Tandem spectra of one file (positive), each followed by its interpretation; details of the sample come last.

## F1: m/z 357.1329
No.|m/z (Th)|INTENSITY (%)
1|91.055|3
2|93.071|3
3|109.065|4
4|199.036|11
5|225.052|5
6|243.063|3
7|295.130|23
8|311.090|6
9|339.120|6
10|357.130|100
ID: Low-mass fragments fit 109.065 C7H9O+, 93.071 C7H9+, 91.055 C7H7+. No formula scored well. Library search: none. tR 4.2 min.

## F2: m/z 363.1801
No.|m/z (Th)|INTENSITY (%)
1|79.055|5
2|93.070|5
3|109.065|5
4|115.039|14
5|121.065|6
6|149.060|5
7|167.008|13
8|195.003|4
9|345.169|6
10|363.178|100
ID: Mass differences fit H2O to 345.169. Low-mass fragments fit 115.039 C5H7O3+, 93.070 C7H9+, 79.055 C6H7+. No formula scored well. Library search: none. tR 4.2 min.

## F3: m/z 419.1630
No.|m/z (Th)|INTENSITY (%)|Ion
1|79.055|6|C6H7+
2|91.055|6|C7H7+
3|95.086|6|C7H11+
4|137.060|13|C8H9O2+
5|138.063|5|
6|209.078|11|
7|259.058|5|C18H11S+
8|387.139|13|C20H23N2O4S+ loss of CH4O
9|401.153|13|C21H25N2O4S+ loss of H2O
10|419.166|100|C21H27N2O5S+ precursor
ID: Ion formula probably C21H27N2O5S+. tR 4.2 min.

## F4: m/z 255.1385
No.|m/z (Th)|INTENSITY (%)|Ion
1|115.039|26|
2|129.070|14|C10H9+
3|165.069|11|C13H9+ loss of C4H10O2
4|167.085|19|C13H11+ loss of C4H8O2
5|181.102|15|C14H13+ loss of C3H6O2
6|195.117|32|C15H15+ loss of C2H4O2
7|209.133|15|C16H17+ loss of CH2O2
8|213.128|13|C15H17O+ loss of C2H2O
9|237.128|13|C17H17O+ loss of H2O
10|255.140|100|C17H19O2+ precursor
ID: Ion formula probably C17H19O2+. Possibly formed in the source. tR 4.3 min.

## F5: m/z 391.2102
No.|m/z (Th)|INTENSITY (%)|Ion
1|81.071|3|
2|91.055|2|
3|109.065|2|
4|111.045|2|
5|115.039|6|C5H7O3+
6|149.023|73|C8H5O3+
7|167.034|4|C8H7O4+
8|373.160|4|
9|373.203|5|
10|391.209|100|C20H32NaO6+ precursor
ID: Ion formula probably C20H32NaO6+. tR 4.3 min.

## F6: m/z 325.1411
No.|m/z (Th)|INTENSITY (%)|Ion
1|81.071|7|C6H9+
2|91.055|8|C7H7+
3|93.070|26|C7H9+
4|95.050|7|C6H7O+
5|95.086|8|C7H11+
6|105.070|6|C8H9+
7|111.081|7|C7H11O+
8|115.039|10|C5H7O3+
9|307.127|11|
10|325.141|100|C18H22NaO4+ precursor
ID: Ion formula probably C18H22NaO4+. Another ion of the same compound would help confirm this. tR 4.3 min.

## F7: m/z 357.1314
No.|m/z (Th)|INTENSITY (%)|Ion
1|95.050|2|C6H7O+
2|105.070|2|C8H9+
3|173.021|2|C8H6NaO3+
4|199.037|2|C10H8NaO3+
5|201.052|2|C10H10NaO3+
6|207.099|11|C10H16NaO3+
7|295.130|6|C17H20NaO3+ loss of CH2O3
8|311.090|3|C16H16NaO5+ loss of C2H6O
9|339.120|11|C18H20NaO5+ loss of H2O
10|357.130|100|C18H22NaO6+ precursor
ID: Ion formula probably C18H22NaO6+. tR 4.3 min.

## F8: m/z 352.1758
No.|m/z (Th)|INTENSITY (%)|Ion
1|79.055|68|C6H7+
2|91.055|100|C7H7+
3|93.070|74|C7H9+
4|105.070|56|C8H9+
5|129.070|59|C10H9+
6|131.086|57|C10H11+
7|141.070|73|C11H9+
8|155.086|65|C12H11+
9|169.101|77|C13H13+
10|229.122|72|C15H17O2+
ID: Likely formula C18H22O6 ([M+NH4]+, ion C18H26NO6+). tR 4.3 min.

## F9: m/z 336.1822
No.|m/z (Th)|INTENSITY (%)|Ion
1|79.055|52|C6H7+
2|81.070|52|C6H9+
3|91.055|71|C7H7+
4|97.065|48|C6H9O+
5|105.070|53|C8H9+
6|128.062|60|C10H8+•
7|129.070|100|C10H9+
8|141.070|65|C11H9+
9|143.085|63|C11H11+
10|167.085|48|C13H11+
ID: Likely formula C18H22O5 ([M+NH4]+, ion C18H26NO5+). tR 4.3 min.

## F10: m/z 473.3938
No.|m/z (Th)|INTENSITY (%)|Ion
1|81.070|4|C6H9+
2|88.076|3|C4H10NO+
3|95.086|5|C7H11+
4|109.102|3|C8H13+
5|116.071|32|C5H10NO2+
6|158.081|12|C7H12NO3+
7|378.301|5|C23H40NO3+ loss of C3H13NO2
8|396.310|6|C23H42NO4+ loss of C3H11NO
9|414.321|8|C23H44NO5+ loss of C3H9N
10|473.395|100|C26H53N2O5+ precursor
ID: Ion formula probably C26H53N2O5+. tR 4.4 min.

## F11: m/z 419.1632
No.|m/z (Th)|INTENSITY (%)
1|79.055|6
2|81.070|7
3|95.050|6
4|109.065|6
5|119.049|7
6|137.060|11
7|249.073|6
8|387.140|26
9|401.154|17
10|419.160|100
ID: Mass differences fit H2O to 401.154. Low-mass fragments fit 109.065 C7H9O+, 95.050 C6H7O+, 81.070 C6H9+, 79.055 C6H7+. Tentative formulas, best first: C15H28N2NaO10+ (score 0.11, explains 100%). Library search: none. tR 4.4 min.

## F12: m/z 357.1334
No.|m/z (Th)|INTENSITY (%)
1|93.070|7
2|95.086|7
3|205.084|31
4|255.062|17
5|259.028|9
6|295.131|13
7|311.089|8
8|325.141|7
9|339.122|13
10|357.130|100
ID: Low-mass fragments fit 95.086 C7H11+, 93.070 C7H9+. No formula scored well. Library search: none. tR 4.4 min.

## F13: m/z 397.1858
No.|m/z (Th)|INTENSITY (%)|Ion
1|79.055|17|C6H7+
2|81.070|19|C6H9+
3|87.045|21|C4H7O2+
4|107.086|14|C8H11+
5|109.065|25|C7H9O+
6|115.039|100|C5H7O3+
7|135.081|20|C9H11O+
8|153.055|35|C8H9O3+
9|181.049|71|C9H9O4+
10|213.075|12|C10H13O5+
ID: Likely formula C20H28O8 ([M+H]+, ion C20H29O8+). tR 4.4 min.

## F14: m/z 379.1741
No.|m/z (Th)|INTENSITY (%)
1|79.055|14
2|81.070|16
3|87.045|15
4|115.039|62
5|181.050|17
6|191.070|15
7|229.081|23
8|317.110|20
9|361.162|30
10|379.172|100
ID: Low-mass fragments fit 115.039 C5H7O3+, 87.045 C4H7O2+, 81.070 C6H9+, 79.055 C6H7+. No formula scored well. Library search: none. tR 4.4 min.

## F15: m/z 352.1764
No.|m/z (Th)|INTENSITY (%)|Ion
1|79.055|52|C6H7+
2|91.055|70|C7H7+
3|129.070|48|C10H9+
4|141.070|50|C11H9+
5|155.085|50|C12H11+
6|169.101|100|C13H13+
7|211.112|53|C15H15O+
8|229.122|87|C15H17O2+
9|271.132|51|C17H19O3+ loss of CH7NO3
10|299.128|73|C18H19O4+ loss of 2 H2O + NH3
ID: Likely formula C18H22O6 ([M+NH4]+, ion C18H26NO6+). tR 4.4 min.

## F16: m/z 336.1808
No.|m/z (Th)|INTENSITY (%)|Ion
1|79.055|71|C6H7+
2|81.070|72|C6H9+
3|91.055|100|C7H7+
4|105.070|72|C8H9+
5|128.062|56|C10H8+•
6|129.070|97|C10H9+
7|133.065|56|C9H9O+
8|141.070|59|C11H9+
9|143.085|66|C11H11+
10|167.085|52|C13H11+
ID: Likely formula C18H22O5 ([M+NH4]+, ion C18H26NO5+). tR 4.4 min.

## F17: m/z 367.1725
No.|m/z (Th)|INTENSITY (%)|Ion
1|99.044|24|C5H7O2+
2|107.086|17|C8H11+
3|115.039|81|C5H7O3+
4|125.023|100|C6H5O3+
5|135.080|30|C9H11O+
6|149.096|30|C10H13O+
7|167.034|21|C8H7O4+
8|177.091|26|C11H13O2+
9|219.101|24|C13H15O3+
10|237.112|31|C13H17O4+
ID: Ion formula probably C19H27O7+. tR 4.4 min.

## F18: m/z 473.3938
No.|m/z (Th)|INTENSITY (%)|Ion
1|81.070|7|C6H9+
2|95.049|4|C6H7O+
3|95.086|5|C7H11+
4|109.101|5|C8H13+
5|116.071|36|C5H10NO2+
6|158.082|12|C7H12NO3+
7|378.300|9|C23H40NO3+ loss of C3H13NO2
8|396.310|8|C23H42NO4+ loss of C3H11NO
9|414.322|8|C23H44NO5+ loss of C3H9N
10|473.394|100|C26H53N2O5+ precursor
ID: Ion formula probably C26H53N2O5+. tR 4.4 min.

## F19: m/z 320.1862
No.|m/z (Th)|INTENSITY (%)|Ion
1|91.055|74|C7H7+
2|115.054|76|C9H7+
3|129.070|94|C10H9+
4|141.070|80|C11H9+
5|143.085|60|C11H11+
6|153.070|59|C12H9+
7|155.085|62|C12H11+
8|167.085|100|C13H11+
9|169.101|85|C13H13+
10|171.080|53|C12H11O+
ID: Ion formula probably C18H26NO4+. tR 4.4 min.

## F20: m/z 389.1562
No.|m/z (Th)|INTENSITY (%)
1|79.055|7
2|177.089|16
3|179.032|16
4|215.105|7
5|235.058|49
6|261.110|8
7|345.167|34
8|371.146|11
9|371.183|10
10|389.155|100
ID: Mass differences fit H2O to 371.146, CO2 to 345.167. Tentative formulas, best first: C19H26NaO7+ (score 0.59, explains 95%). If right, neutral C19H26O7, [M+Na]+. Under C19H26NaO7+: fragments: 371.146 C19H24NaO6+, 345.167 C18H26NaO5+, 261.110 C13H18NaO4+, 235.058 C10H12NaO5+, 215.105 C12H16NaO2+, 179.032 C7H8NaO4+, 177.089 C9H14NaO2+, 79.055 C6H7+. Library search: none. tR 4.5 min.

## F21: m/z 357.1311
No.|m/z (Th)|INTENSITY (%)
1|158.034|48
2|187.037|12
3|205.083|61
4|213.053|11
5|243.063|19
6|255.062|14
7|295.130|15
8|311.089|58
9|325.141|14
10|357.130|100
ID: Mass differences fit C2H6O to 311.089. Tentative formulas, best first: C18H22NaO6+ (score 0.41, explains 100%). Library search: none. tR 4.5 min.

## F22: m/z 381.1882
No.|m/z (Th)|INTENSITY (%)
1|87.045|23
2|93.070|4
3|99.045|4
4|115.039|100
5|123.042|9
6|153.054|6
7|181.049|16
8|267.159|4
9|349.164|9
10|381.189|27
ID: Low-mass fragments fit 115.039 C5H7O3+, 87.045 C4H7O2+. Tentative formulas, best first: C20H29O7+ (score 0.15, explains 91%); C18H30NaO7+ (score 0.10, explains 97%). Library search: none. tR 4.5 min.

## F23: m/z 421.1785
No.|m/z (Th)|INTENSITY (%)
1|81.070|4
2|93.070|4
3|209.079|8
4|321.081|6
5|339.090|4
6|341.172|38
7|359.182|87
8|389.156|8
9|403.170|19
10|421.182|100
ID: Mass differences fit H2O to 403.170. Low-mass fragments fit 81.070 C6H9+. No formula scored well. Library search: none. tR 4.5 min.

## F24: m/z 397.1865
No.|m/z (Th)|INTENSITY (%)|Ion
1|79.055|15|C6H7+
2|81.034|17|C5H5O+
3|81.070|15|C6H9+
4|87.045|28|C4H7O2+
5|109.065|21|C7H9O+
6|111.044|14|C6H7O2+
7|115.039|94|C5H7O3+
8|121.029|22|C7H5O2+
9|153.054|50|C8H9O3+
10|181.049|100|C9H9O4+
ID: Likely formula C20H28O8 ([M+H]+, ion C20H29O8+). tR 4.5 min.

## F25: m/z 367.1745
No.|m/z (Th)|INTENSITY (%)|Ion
1|99.044|17|C5H7O2+
2|107.086|17|C8H11+
3|115.039|78|C5H7O3+
4|125.023|100|C6H5O3+
5|135.080|27|C9H11O+
6|149.096|22|C10H13O+
7|177.091|26|C11H13O2+
8|191.106|17|C12H15O2+
9|219.101|24|C13H15O3+
10|237.112|74|C13H17O4+
ID: Ion formula probably C19H27O7+. tR 4.5 min.

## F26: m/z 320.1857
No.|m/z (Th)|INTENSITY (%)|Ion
1|91.055|85|C7H7+
2|105.070|78|C8H9+
3|129.070|92|C10H9+
4|131.085|96|C10H11+
5|143.085|78|C11H11+
6|145.101|99|C11H13+
7|155.085|100|C12H11+
8|169.101|79|C13H13+
9|173.096|69|C12H13O+
10|197.132|67|C15H17+
ID: Ion formula probably C18H26NO4+. tR 4.5 min.

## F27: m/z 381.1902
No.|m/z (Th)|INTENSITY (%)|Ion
1|87.045|21|C4H7O2+
2|115.039|100|C5H7O3+
3|149.096|10|C10H13O+
4|153.055|11|C8H9O3+
5|177.091|9|C11H13O2+
6|181.049|33|C9H9O4+
7|213.076|6|C10H13O5+
8|317.138|7|C18H21O5+ loss of C2H8O2
9|349.164|13|C19H25O6+ loss of CH4O
10|381.188|24|C20H29O7+ precursor
ID: Likely formula C20H28O7 ([M+H]+, ion C20H29O7+). This scan alone may not settle the call. tR 4.6 min.

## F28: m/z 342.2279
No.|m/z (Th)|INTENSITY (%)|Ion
1|79.055|12|C6H7+
2|81.070|10|C6H9+
3|91.055|11|C7H7+
4|93.034|11|C6H5O+
5|93.070|15|C7H9+
6|95.086|10|C7H11+
7|105.070|12|C8H9+
8|107.086|10|C8H11+
9|121.065|24|C8H9O+
10|149.060|100|C9H9O2+
ID: Likely formula C18H28O5 ([M+NH4]+, ion C18H32NO5+). tR 4.6 min.

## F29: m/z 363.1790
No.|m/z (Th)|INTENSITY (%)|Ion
1|87.044|22|C4H7O2+
2|115.039|70|C5H7O3+
3|134.034|16|
4|149.096|17|C10H13O+
5|167.008|71|
6|181.049|24|C9H9O4+
7|195.003|49|
8|275.088|49|C13H16NaO5+ loss of C5H12O
9|345.168|17|C18H26NaO5+ loss of H2O
10|363.177|100|C18H28NaO6+ precursor
ID: Likely formula C18H28O6 ([M+Na]+, ion C18H28NaO6+). tR 4.6 min.

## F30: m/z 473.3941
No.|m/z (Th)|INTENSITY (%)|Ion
1|81.070|5|C6H9+
2|88.076|4|C4H10NO+
3|95.086|4|C7H11+
4|116.071|30|C5H10NO2+
5|134.081|6|C5H12NO3+
6|158.081|6|C7H12NO3+
7|378.299|12|C23H40NO3+ loss of C3H13NO2
8|396.309|7|
9|414.321|9|C23H44NO5+ loss of C3H9N
10|473.395|100|C26H53N2O5+ precursor
ID: Ion formula probably C26H53N2O5+. tR 4.6 min.

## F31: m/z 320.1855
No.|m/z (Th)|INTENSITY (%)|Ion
1|91.055|84|C7H7+
2|117.070|60|C9H9+
3|129.070|96|C10H9+
4|141.070|95|C11H9+
5|143.085|58|C11H11+
6|153.070|66|C12H9+
7|155.085|90|C12H11+
8|165.070|70|C13H9+
9|167.085|100|C13H11+
10|169.101|59|C13H13+
ID: Ion formula probably C18H26NO4+. tR 4.6 min.

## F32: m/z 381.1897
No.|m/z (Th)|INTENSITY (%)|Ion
1|87.045|23|C4H7O2+
2|99.044|4|C5H7O2+
3|107.086|4|
4|115.039|100|C5H7O3+
5|153.055|5|C8H9O3+
6|181.049|14|C9H9O4+
7|271.133|4|
8|321.170|4|C18H25O5+ loss of C2H4O2
9|349.164|12|C19H25O6+ loss of CH4O
10|381.190|34|C20H29O7+ precursor
ID: Ion formula probably C20H29O7+. This scan alone may not settle the call. tR 4.7 min.

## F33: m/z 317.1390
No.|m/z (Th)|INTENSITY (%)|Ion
1|79.055|44|C6H7+
2|91.055|63|C7H7+
3|105.070|57|C8H9+
4|117.070|41|C9H9+
5|129.070|42|C10H9+
6|131.086|47|C10H11+
7|155.085|45|C12H11+
8|177.055|58|C10H9O3+
9|299.129|42|C18H19O4+ loss of H2O
10|317.138|100|C18H21O5+ precursor
ID: Ion formula probably C18H21O5+. tR 4.7 min.
Possible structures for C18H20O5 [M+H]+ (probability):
19% Sorgolactone, CC1=CC(OC=C2C(=O)OC3C4=C(CCCC4C)CC23)OC1=O
81% other

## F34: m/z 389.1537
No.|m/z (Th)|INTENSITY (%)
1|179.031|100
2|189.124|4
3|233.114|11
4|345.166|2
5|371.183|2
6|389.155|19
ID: Tentative formulas, best first: C17H29N2O4S2+ (score 0.11, explains 91%). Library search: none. tR 4.7 min.

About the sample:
Organism: Stachytarpheta cayennensis
Instrument: Q Exactive
Latitude and longitude as deposited: 21.64 N, 158.07 W
Material: plant
Method: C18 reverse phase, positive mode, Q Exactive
Extract: methanol-water (4:1)
Data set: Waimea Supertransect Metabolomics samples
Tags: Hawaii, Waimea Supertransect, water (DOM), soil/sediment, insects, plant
